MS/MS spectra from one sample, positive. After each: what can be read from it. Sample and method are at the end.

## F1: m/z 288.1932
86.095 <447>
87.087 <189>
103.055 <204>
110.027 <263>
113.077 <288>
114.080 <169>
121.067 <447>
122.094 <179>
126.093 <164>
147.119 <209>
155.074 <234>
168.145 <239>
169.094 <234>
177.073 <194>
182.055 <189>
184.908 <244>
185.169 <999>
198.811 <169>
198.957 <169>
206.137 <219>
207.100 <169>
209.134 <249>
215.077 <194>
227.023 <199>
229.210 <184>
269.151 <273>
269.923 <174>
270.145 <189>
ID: Not annotated. RT = 2.2 min

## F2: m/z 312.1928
81.069 <31>
105.033 <237> (C5H3N3+•)
116.070 <68>
120.080 <49>
132.080 <63>
138.080 <39>
148.939 <39>
149.060 <999> (C9H9O2+)
150.064 <61>
150.090 <29>
156.147 <38>
164.026 <36>
166.081 <53>
167.035 <33>
167.068 <45>
169.057 <29>
169.135 <78> (C9H17N2O+)
175.065 <33>
197.128 <212>
213.127 <280> (C13H15N3+•)
230.179 <39>
238.970 <30>
254.143 <30>
264.127 <65>
270.145 <31>
276.148 <48>
277.132 <35>
310.179 <36>
ID: Likely Val-pro-pro, CC(C)C(N)C(=O)N1CCCC1C(=O)N1CCCC1C(=O)O or a close isomer (C15H25N3O4, [M+H]+). RT = 2.2 min.
Structure candidates for C15H25N3O4 [M+H]+, most likely first: 74% Val-pro-pro, CC(C)C(N)C(=O)N1CCCC1C(=O)N1CCCC1C(=O)O; 26% not listed

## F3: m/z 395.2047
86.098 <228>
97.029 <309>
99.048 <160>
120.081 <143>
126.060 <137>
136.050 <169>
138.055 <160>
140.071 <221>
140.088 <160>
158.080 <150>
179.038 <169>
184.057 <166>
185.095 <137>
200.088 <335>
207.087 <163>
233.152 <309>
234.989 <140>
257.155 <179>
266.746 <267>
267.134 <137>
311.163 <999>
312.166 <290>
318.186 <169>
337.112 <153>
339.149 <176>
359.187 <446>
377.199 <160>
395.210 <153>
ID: Losses from the precursor: C6H10O5 to 233.152. RT = 2.2 min

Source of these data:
Organism or sample type: Homo sapiens
Mass spectrometer: maXis
Extract: ethanol extraction
Material: stool
Clinical group: rotavirus vaccine non-responder
Recent antibiotic use: <6 months
Dataset: CMI - UVA Fecal Metabolomics 10.11.2018
